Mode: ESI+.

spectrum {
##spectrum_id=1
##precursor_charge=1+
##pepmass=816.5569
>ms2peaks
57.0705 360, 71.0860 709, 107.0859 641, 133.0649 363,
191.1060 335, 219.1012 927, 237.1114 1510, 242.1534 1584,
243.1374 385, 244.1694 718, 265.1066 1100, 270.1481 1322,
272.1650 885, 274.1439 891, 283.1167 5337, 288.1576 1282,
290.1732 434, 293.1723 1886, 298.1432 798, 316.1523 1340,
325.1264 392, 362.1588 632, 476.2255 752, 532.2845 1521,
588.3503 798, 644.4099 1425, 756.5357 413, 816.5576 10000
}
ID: Low-mass fragments fit 107.0859 C8H11+, 71.0860 C5H11+, 57.0705 C4H9+. Retention time: 595 s.

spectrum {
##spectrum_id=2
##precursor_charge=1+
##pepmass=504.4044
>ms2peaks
57.0707 202, 71.0862 545 C5H11+, 143.0854 10000 C11H11+, 171.1163 762 C13H15+,
189.0912 2341 C12H13O2+, 199.1109 246, 217.1219 887 C14H17O2+, 227.1069 854 C15H15O2+,
245.1174 814 C15H17O3+, 301.2144 1467, 329.2477 626 C22H33O2+
}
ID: Ion formula probably C31H54NO4+. (p = 0.77). Retention time: 596 s.

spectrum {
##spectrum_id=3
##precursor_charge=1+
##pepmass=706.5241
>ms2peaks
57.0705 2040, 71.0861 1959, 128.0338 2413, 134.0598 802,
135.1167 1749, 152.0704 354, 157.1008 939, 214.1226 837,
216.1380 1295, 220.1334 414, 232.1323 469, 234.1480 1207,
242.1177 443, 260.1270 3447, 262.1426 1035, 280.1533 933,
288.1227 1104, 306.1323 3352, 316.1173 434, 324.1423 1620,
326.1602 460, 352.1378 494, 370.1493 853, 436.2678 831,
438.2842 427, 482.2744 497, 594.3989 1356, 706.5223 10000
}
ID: Low-mass fragments fit 157.1008 C12H13+, 135.1167 C10H15+, 128.0338 C5H6NO3+, 71.0861 C5H11+, 57.0705 C4H9+. Retention time: 596 s.

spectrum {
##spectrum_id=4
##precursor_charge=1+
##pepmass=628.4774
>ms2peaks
57.0705 1924 C4H9+, 71.0862 1957 C5H11+, 87.0445 464 C4H7O2+, 93.0702 452 C7H9+,
97.0286 297, 103.0547 255, 115.0389 510 C5H7O3+, 119.0492 391,
121.0647 1169 C8H9O+, 125.0235 2542 C6H5O3+, 137.0597 485 C8H9O2+, 147.0437 2186 C9H7O2+,
149.0595 10000 C9H9O2+, 151.0383 938 C8H7O3+, 165.0541 1050 C9H9O3+, 167.0696 268,
177.0543 1189 C10H9O3+, 179.0337 1455 C9H7O4+, 193.0494 3188 C10H9O4+, 195.0276 303,
195.0639 779, 221.0439 4460 C11H9O5+, 239.0545 9077 C11H11O6+, 295.1165 4006 C15H19O6+,
313.1267 2449 C15H21O7+, 351.1813 347, 369.1901 1030, 425.2542 268
}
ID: C35H66NO8+; most likely C35H62O8 as [M+NH4]+. No structure assigned. (p = 0.81). Retention time: 597 s.

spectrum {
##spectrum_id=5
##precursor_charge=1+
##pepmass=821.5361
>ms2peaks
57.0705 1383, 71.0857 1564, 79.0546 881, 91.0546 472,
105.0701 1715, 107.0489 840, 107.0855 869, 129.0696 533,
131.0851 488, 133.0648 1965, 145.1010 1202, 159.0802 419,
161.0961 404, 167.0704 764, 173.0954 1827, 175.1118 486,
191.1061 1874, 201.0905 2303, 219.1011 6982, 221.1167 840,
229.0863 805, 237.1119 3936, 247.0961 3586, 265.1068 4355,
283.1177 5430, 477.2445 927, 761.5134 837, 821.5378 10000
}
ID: Neutral losses: C2H4O2 to 761.5134. Low-mass fragments fit 145.1010 C11H13+, 131.0851 C10H11+, 129.0696 C10H9+, 107.0855 C8H11+, 105.0701 C8H9+, 91.0546 C7H7+, 79.0546 C6H7+, 71.0857 C5H11+, 57.0705 C4H9+. Retention time: 598 s.

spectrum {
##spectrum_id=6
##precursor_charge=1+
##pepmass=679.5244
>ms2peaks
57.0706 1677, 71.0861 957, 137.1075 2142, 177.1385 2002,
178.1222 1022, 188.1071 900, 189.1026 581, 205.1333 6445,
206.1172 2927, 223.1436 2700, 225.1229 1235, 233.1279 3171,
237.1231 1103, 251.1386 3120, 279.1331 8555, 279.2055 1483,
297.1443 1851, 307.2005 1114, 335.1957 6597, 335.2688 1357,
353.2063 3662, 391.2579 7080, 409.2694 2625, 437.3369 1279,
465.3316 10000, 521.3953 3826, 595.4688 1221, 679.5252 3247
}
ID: Candidate ion formulas, none certain: C39H71N2O7+ (100% of fragment height). Low-mass fragments fit 137.1075 C8H13N2+, 71.0861 C5H11+, 57.0706 C4H9+. Retention time: 598 s.

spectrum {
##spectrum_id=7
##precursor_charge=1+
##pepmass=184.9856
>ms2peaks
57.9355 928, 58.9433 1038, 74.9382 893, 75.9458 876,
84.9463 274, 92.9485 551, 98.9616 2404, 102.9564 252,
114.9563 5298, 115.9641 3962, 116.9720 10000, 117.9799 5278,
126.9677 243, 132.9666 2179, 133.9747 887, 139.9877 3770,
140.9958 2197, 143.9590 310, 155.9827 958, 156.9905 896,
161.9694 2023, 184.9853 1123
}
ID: Likely inorganic or metal-containing ion. (p = 0.80). Retention time: 599 s.

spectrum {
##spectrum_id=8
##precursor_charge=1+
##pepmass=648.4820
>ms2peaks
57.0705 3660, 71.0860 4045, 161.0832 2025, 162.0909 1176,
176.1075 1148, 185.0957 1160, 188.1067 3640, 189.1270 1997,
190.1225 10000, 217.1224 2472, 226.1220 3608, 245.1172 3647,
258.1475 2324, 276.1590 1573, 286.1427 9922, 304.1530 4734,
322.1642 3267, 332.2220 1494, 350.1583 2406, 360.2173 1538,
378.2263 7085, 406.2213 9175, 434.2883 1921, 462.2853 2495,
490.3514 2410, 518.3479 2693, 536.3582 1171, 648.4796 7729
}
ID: Candidate ion formulas, none certain: C38H66NO7+ (100% of fragment height). Low-mass fragments fit 71.0860 C5H11+, 57.0705 C4H9+. Retention time: 600 s.

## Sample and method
MS platform: Q Exactive Plus
Study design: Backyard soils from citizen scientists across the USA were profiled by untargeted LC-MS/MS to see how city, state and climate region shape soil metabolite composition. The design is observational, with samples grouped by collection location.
Run type: blank
Method: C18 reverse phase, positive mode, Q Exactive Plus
Study: Universtiy of Oklahoma USA soils 2019
Tags: soil, citizen science
